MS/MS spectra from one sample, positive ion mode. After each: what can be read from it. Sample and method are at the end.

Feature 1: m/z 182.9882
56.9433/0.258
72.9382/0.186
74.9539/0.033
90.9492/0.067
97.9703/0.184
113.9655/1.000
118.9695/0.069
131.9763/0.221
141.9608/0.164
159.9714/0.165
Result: Reads as inorganic or metal-containing ion. Confidence 0.80. It comes off at 7.3 min.

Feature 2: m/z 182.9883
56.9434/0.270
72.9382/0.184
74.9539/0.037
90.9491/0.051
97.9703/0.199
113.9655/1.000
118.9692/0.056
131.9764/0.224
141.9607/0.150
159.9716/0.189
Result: Reads as inorganic or metal-containing ion. Confidence 0.80. It comes off at 7.5 min.

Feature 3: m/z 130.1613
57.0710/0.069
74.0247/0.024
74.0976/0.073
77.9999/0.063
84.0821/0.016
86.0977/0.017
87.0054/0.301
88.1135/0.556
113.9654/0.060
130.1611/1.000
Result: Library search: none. Formula: undetermined. Losses from the precursor: C3H6 to 88.1135, C4H8 to 74.0976. It comes off at 7.1 min.

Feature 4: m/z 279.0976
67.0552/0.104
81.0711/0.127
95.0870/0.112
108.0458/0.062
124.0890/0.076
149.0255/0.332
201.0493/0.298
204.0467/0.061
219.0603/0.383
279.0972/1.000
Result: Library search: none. Formula: undetermined. Losses from the precursor: C6H6 to 201.0493. Small ions: 67.0552 C5H7+. It comes off at 7.2 min.

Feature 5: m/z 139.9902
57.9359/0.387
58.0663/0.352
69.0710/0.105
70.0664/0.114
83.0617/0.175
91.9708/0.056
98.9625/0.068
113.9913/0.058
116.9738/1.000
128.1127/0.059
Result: Reads as inorganic or metal-containing ion. This scan alone may not settle the call. Confidence 0.71. It comes off at 7.3 min.

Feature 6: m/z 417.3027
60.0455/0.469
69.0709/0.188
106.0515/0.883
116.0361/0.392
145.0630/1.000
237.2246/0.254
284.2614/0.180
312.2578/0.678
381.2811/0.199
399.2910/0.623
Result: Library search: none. Formula: undetermined. Losses from the precursor: H2O to 399.2910, 2 H2O to 381.2811. It comes off at 7.5 min.

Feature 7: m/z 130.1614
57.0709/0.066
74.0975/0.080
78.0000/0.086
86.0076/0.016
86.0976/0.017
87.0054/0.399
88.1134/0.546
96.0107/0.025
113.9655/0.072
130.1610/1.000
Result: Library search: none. Formula: undetermined. Losses from the precursor: C3H6 to 88.1134, C4H8 to 74.0975. It comes off at 7.4 min.

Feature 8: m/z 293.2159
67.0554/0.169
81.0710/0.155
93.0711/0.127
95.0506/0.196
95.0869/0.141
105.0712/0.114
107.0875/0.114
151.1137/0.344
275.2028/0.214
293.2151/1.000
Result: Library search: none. Formula: undetermined. It comes off at 7.2 min.

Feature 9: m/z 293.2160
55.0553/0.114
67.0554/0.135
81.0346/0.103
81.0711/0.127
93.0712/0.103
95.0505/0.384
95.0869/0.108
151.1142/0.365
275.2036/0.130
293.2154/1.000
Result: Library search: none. Formula: undetermined. It comes off at 7.2 min.

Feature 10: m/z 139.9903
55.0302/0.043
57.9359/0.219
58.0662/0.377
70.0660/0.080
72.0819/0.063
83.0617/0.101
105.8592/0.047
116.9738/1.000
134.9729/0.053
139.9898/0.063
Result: Reads as inorganic or metal-containing ion. This scan alone may not settle the call. Confidence 0.67. It comes off at 7.2 min.

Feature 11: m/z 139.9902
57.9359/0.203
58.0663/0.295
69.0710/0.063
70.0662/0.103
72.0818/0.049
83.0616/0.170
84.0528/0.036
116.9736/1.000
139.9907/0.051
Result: Reads as inorganic or metal-containing ion. This scan alone may not settle the call. Confidence 0.60. It comes off at 7.5 min.

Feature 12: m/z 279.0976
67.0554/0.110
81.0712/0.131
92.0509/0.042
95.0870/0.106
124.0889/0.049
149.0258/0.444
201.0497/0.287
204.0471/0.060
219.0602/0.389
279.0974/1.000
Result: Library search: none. Formula: undetermined. Losses from the precursor: C6H6 to 201.0497. It comes off at 7.2 min.

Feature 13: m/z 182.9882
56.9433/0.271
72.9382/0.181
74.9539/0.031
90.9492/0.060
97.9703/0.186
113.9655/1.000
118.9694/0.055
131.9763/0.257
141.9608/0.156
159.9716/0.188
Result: Reads as inorganic or metal-containing ion. Confidence 0.80. It comes off at 7.4 min.

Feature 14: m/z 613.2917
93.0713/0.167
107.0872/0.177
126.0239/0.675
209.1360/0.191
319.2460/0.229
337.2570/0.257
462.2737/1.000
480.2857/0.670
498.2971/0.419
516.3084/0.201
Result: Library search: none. Formula: undetermined. It comes off at 7.2 min.

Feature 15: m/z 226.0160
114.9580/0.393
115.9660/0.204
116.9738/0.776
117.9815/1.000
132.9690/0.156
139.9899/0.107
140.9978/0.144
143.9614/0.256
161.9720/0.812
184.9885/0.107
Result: Reads as inorganic or metal-containing ion. Confidence 0.80. It comes off at 7.4 min.

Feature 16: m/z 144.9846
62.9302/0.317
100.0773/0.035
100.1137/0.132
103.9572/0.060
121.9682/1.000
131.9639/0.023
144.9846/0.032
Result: Reads as inorganic or metal-containing ion. Confidence 0.80. It comes off at 7.4 min.

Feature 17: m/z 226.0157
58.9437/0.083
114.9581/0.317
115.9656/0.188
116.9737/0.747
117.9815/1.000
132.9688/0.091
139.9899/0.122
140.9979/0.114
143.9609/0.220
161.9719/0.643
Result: Reads as inorganic or metal-containing ion. Confidence 0.80. It comes off at 7.3 min.

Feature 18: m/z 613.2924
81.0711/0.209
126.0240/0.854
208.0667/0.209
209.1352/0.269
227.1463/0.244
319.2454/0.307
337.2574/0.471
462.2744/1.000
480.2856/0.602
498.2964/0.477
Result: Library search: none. Formula: undetermined. It comes off at 7.4 min.

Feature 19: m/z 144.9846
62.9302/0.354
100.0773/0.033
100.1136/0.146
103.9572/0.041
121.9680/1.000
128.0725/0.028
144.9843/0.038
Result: Reads as inorganic or metal-containing ion. Confidence 0.80. It comes off at 7.2 min.

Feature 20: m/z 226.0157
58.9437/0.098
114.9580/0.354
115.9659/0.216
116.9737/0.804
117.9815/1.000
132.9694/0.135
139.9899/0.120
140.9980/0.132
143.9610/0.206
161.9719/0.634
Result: Reads as inorganic or metal-containing ion. Confidence 0.80. It comes off at 7.3 min.

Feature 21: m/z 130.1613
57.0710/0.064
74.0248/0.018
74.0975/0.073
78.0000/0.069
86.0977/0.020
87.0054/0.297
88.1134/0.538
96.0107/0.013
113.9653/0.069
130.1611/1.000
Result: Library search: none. Formula: undetermined. Losses from the precursor: C3H6 to 88.1134, C4H8 to 74.0975. It comes off at 7.2 min.

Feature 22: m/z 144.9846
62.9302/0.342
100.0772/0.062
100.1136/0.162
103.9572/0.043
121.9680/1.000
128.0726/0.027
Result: Reads as inorganic or metal-containing ion. Confidence 0.80. It comes off at 7.1 min.

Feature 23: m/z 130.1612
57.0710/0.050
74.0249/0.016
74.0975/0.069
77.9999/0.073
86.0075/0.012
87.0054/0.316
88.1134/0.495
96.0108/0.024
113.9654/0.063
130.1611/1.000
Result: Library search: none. Formula: undetermined. Losses from the precursor: C3H6 to 88.1134, C4H8 to 74.0975. It comes off at 7.3 min.

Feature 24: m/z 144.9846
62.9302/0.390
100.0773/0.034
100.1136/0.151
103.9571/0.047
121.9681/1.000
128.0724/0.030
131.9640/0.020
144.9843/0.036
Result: Reads as inorganic or metal-containing ion. Confidence 0.80. It comes off at 7.5 min.

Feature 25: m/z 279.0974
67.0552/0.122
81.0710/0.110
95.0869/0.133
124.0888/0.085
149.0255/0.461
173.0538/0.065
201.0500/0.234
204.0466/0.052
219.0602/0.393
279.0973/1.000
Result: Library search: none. Formula: undetermined. Losses from the precursor: C6H6 to 201.0500. Small ions: 67.0552 C5H7+. It comes off at 7.3 min.

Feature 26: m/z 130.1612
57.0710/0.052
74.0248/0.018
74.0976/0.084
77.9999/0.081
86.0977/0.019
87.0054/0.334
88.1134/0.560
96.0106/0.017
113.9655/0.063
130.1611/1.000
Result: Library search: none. Formula: undetermined. Losses from the precursor: C3H6 to 88.1134, C4H8 to 74.0976. It comes off at 7.3 min.

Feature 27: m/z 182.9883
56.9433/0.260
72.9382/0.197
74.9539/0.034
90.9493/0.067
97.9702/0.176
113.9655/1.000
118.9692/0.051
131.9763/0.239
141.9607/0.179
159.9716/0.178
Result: Reads as inorganic or metal-containing ion. Confidence 0.80. It comes off at 7.2 min.

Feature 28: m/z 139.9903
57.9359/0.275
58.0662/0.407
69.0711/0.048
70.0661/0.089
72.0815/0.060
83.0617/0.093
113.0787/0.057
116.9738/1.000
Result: Reads as inorganic or metal-containing ion. This scan alone may not settle the call. Confidence 0.65. It comes off at 7.1 min.

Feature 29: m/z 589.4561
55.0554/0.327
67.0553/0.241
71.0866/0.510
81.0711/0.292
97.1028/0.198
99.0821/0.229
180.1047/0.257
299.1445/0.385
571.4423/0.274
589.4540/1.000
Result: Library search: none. Formula: undetermined. Losses from the precursor: H2O to 571.4423. It comes off at 7.5 min.

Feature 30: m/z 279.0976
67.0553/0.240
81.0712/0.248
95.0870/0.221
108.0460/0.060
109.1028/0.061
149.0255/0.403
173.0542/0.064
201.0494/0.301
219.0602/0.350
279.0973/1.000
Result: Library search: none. Formula: undetermined. Losses from the precursor: C6H6 to 201.0494. It comes off at 7.5 min.

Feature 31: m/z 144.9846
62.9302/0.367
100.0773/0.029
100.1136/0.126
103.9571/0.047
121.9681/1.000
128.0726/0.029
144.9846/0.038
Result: Reads as inorganic or metal-containing ion. Confidence 0.80. It comes off at 7.4 min.

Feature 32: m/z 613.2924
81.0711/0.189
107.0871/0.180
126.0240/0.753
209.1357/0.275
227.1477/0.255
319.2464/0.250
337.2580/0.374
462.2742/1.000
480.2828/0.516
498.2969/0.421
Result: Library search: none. Formula: undetermined. It comes off at 7.1 min.

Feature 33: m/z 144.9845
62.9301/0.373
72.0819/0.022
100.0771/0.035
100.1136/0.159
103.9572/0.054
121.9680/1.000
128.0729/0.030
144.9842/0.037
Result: Reads as inorganic or metal-containing ion. Confidence 0.80. It comes off at 7.2 min.

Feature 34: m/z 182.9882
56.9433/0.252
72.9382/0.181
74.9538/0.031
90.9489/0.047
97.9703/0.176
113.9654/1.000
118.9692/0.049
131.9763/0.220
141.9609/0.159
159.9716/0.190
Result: Reads as inorganic or metal-containing ion. Confidence 0.80. It comes off at 7.3 min.

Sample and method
Organism: Mus musculus
Instrument: Q Exactive
Project: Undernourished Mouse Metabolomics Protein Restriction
